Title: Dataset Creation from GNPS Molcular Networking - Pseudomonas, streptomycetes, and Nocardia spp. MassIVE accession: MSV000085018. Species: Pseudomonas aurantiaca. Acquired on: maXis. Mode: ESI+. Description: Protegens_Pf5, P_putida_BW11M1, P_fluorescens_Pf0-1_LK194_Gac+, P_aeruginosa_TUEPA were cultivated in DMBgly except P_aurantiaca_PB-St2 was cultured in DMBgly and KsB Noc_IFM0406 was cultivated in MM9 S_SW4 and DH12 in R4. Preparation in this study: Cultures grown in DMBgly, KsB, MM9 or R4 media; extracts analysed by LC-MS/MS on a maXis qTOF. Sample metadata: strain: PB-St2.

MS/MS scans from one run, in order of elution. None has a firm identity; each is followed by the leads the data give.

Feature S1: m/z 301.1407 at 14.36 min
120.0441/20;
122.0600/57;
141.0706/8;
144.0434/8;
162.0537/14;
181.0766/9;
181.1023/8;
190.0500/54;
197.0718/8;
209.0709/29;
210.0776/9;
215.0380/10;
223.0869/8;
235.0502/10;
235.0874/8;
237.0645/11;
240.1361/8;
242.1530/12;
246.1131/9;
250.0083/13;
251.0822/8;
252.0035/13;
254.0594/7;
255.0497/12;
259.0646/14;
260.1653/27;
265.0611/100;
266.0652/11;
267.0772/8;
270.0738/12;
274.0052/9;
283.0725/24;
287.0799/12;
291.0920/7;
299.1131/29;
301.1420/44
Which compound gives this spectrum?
No annotation.

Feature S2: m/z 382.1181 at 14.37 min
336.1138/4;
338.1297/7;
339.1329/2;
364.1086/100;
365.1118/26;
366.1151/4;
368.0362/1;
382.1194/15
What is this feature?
Likely formula C23H15N3O3 ([M+H]+, ion C23H16N3O3+). This scan alone may not settle the call. (p = 0.86).
Annotated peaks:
336.1138 C22H14N3O+ (CH2O2 lost)
338.1297 C22H16N3O+ (CO2 lost)
364.1086 C23H14N3O2+ (H2O lost)
382.1194 C23H16N3O3+ precursor

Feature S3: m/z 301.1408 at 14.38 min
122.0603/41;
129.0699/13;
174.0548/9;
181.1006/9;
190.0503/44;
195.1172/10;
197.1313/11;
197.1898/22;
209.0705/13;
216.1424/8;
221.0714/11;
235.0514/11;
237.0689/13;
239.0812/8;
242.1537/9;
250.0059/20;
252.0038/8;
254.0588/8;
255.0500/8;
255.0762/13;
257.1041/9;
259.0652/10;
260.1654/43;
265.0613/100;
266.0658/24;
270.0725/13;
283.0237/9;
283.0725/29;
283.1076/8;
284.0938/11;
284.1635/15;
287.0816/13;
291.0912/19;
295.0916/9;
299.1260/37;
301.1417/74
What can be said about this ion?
Fragments with one fitting formula: 129.0699 C10H9+.

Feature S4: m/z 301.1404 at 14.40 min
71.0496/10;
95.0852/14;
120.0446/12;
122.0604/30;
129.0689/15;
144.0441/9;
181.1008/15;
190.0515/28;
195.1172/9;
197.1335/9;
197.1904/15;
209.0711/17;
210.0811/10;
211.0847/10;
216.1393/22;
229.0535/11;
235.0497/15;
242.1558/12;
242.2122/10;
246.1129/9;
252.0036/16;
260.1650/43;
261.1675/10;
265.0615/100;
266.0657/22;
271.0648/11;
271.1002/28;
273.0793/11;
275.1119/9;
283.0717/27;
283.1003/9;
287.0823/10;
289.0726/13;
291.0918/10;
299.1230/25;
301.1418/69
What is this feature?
Fragments with one fitting formula: 95.0852 C7H11+, 71.0496 C4H7O+.

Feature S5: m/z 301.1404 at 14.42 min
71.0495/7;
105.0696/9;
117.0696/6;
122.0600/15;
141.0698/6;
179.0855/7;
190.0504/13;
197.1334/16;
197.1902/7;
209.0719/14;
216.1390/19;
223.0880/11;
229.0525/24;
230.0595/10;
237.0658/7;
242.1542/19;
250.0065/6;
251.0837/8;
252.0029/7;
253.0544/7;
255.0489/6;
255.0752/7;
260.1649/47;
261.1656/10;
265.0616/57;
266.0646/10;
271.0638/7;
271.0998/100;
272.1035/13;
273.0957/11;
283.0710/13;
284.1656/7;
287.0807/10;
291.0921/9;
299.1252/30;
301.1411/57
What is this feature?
Fragments with one fitting formula: 117.0696 C9H9+, 105.0696 C8H9+.

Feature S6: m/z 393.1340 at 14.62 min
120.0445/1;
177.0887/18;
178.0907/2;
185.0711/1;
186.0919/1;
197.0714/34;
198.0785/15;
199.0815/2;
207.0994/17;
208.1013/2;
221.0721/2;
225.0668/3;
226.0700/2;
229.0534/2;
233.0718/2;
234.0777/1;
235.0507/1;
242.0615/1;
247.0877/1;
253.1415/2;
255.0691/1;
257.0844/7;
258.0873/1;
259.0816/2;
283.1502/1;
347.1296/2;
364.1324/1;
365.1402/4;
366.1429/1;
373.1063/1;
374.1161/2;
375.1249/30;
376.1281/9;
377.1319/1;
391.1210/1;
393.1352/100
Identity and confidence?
Best ion formula, uncertain: C24H17N4O2+. Class: Diazanaphthalenes. (p = 0.79).
Annotated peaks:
197.0714 C12H9N2O+
198.0785 C12H10N2O+•
221.0721 C14H9N2O+
225.0668 C13H9N2O2+
233.0718 C15H9N2O+
347.1296 C23H15N4+ (CH2O2 lost)
365.1402 C23H17N4O+ (CO lost)
375.1249 C24H15N4O+ (H2O lost)
393.1352 C24H17N4O2+ precursor

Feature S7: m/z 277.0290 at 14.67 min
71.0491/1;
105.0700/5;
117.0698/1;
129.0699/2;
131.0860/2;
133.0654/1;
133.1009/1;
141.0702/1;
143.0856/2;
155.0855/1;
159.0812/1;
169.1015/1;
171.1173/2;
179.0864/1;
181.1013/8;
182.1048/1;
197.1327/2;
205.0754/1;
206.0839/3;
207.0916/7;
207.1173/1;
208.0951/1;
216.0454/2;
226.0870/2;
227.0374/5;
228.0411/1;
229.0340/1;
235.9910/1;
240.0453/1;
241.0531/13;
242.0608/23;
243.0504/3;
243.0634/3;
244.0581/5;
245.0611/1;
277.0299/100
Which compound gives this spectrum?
Likely formula C14H10Cl2N2 ([M+H]+, ion C14H11Cl2N2+). (p = 0.85).
Annotated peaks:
105.0700 C8H9+
117.0698 C9H9+
129.0699 C10H9+
131.0860 C10H11+
141.0702 C11H9+
143.0856 C11H11+
155.0855 C12H11+
207.0916 C14H11N2+ (Cl2 lost)
227.0374 C13H8ClN2+ (CH3Cl lost)
241.0531 C14H10ClN2+ (HCl lost)
242.0608 C14H11ClN2+•
277.0299 C14H11Cl2N2+ precursor

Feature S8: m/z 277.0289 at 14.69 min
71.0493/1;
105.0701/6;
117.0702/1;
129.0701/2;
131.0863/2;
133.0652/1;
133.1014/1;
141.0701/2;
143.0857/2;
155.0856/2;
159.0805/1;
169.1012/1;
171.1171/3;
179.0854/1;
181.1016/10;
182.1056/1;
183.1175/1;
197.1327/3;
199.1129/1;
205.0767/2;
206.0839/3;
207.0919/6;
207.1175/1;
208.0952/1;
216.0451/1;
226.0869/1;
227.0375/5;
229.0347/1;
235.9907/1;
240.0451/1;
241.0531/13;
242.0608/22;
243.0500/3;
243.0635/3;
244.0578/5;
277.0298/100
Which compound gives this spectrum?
Likely formula C14H10Cl2N2 ([M+H]+, ion C14H11Cl2N2+). (p = 0.85).
Annotated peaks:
105.0701 C8H9+
117.0702 C9H9+
129.0701 C10H9+
131.0863 C10H11+
141.0701 C11H9+
143.0857 C11H11+
155.0856 C12H11+
207.0919 C14H11N2+ (Cl2 lost)
227.0375 C13H8ClN2+ (CH3Cl lost)
241.0531 C14H10ClN2+ (HCl lost)
242.0608 C14H11ClN2+•
277.0298 C14H11Cl2N2+ precursor

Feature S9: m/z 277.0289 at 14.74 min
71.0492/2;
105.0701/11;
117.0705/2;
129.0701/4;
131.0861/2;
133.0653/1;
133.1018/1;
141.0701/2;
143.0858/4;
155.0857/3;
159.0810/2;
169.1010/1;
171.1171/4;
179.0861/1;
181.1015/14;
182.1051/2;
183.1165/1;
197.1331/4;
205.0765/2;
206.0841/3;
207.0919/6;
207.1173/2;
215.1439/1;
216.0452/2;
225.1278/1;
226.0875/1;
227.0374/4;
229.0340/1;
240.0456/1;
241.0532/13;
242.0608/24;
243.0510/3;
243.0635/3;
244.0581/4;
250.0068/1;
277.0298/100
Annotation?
Likely formula C14H10Cl2N2 ([M+H]+, ion C14H11Cl2N2+). (p = 0.85).
Annotated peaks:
105.0701 C8H9+
117.0705 C9H9+
129.0701 C10H9+
131.0861 C10H11+
141.0701 C11H9+
143.0858 C11H11+
155.0857 C12H11+
179.0861 C14H11+ (Cl2N2 lost)
207.0919 C14H11N2+ (Cl2 lost)
227.0374 C13H8ClN2+ (CH3Cl lost)
241.0532 C14H10ClN2+ (HCl lost)
242.0608 C14H11ClN2+•
277.0298 C14H11Cl2N2+ precursor

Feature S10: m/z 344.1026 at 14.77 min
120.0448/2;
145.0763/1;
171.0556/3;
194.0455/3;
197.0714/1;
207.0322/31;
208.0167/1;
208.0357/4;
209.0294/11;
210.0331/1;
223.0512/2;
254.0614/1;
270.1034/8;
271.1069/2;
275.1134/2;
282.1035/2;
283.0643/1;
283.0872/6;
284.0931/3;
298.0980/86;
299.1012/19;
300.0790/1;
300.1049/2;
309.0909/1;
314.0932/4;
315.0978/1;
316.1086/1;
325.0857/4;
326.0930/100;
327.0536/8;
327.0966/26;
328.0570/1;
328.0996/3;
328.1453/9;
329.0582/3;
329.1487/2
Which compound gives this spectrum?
Likely formula C20H13N3O3 ([M+H]+, ion C20H14N3O3+). This scan alone may not settle the call. (p = 0.84).
Annotated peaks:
270.1034 C18H12N3+ (C2H2O3 lost)
283.0872 C19H11N2O+ (CH3NO2 lost)
298.0980 C19H12N3O+ (CH2O2 lost)
314.0932 C19H12N3O2+ (CH2O lost)
326.0930 C20H12N3O2+ (H2O lost)

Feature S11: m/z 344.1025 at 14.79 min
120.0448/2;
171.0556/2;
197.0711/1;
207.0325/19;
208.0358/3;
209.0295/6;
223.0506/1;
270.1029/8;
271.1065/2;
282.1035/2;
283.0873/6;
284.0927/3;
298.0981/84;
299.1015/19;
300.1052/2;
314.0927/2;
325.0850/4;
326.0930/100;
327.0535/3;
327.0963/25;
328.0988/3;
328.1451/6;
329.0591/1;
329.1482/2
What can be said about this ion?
Likely formula C20H13N3O3 ([M+H]+, ion C20H14N3O3+). This scan alone may not settle the call. (p = 0.84).
Annotated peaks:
270.1029 C18H12N3+ (C2H2O3 lost)
283.0873 C19H11N2O+ (CH3NO2 lost)
298.0981 C19H12N3O+ (CH2O2 lost)
326.0930 C20H12N3O2+ (H2O lost)

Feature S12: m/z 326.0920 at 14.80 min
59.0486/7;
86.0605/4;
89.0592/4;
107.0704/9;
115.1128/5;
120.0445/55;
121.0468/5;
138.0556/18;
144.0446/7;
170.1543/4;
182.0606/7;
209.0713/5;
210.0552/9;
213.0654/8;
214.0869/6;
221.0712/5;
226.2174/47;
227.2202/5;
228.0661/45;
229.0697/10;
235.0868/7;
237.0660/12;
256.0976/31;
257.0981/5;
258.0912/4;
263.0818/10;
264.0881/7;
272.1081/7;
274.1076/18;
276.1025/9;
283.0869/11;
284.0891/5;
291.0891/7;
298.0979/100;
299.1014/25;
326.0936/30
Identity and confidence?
Likely formula C20H11N3O2 ([M+H]+, ion C20H12N3O2+).

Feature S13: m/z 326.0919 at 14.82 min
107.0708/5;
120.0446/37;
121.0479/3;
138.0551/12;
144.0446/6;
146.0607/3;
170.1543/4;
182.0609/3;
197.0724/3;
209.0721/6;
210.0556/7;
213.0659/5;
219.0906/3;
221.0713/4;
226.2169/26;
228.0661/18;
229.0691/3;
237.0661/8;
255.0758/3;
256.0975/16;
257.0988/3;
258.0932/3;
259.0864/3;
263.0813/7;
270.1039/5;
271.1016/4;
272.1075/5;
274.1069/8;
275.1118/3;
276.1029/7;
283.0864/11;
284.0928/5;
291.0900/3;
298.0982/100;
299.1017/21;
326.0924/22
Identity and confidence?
Likely formula C20H11N3O2 ([M+H]+, ion C20H12N3O2+).

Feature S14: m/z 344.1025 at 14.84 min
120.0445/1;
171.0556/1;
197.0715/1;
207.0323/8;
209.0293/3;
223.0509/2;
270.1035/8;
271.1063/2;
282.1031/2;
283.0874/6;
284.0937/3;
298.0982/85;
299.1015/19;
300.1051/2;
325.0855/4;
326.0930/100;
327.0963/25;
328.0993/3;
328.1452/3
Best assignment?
Likely formula C20H13N3O3 ([M+H]+, ion C20H14N3O3+). (p = 0.87).
Annotated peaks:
270.1035 C18H12N3+ (C2H2O3 lost)
283.0874 C19H11N2O+ (CH3NO2 lost)
298.0982 C19H12N3O+ (CH2O2 lost)
326.0930 C20H12N3O2+ (H2O lost)

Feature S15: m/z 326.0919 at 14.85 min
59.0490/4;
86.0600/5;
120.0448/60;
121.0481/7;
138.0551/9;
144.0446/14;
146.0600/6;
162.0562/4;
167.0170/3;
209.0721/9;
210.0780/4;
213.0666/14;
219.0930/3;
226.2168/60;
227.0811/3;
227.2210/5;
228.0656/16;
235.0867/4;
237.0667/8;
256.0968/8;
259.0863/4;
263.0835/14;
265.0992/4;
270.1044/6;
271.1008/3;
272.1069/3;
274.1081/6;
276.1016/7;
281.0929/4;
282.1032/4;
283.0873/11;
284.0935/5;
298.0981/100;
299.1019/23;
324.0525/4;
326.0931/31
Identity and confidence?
Likely formula C20H11N3O2 ([M+H]+, ion C20H12N3O2+).

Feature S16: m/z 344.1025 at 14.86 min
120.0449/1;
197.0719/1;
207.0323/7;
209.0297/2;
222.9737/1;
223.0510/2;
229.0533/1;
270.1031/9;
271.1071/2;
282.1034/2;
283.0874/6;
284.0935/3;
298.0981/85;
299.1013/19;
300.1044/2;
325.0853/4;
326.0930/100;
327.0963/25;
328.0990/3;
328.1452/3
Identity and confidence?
Likely formula C20H13N3O3 ([M+H]+, ion C20H14N3O3+). This scan alone may not settle the call. (p = 0.84).
Annotated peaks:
270.1031 C18H12N3+ (C2H2O3 lost)
283.0874 C19H11N2O+ (CH3NO2 lost)
298.0981 C19H12N3O+ (CH2O2 lost)
326.0930 C20H12N3O2+ (H2O lost)
